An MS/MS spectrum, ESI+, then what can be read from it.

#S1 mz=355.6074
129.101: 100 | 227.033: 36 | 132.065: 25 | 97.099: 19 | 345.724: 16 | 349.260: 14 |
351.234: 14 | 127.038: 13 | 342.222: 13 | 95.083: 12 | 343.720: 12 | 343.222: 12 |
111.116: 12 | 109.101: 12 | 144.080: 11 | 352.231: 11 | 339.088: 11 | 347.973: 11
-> Low-mass fragments fit 132.065 C5H10NO3+, 111.116 C8H15+, 109.101 C8H13+. RT 5.8 min.

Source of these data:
Species: Photorhabdus or Xenorhabdus
Acquired on: impact
Preparation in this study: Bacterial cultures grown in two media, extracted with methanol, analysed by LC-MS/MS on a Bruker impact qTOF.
Extract: methanol
Method: Bruker impact qTOF LC-MS/MS
Material: bacterial culture extract
Dataset: PhotoXeno Thai screen
Repository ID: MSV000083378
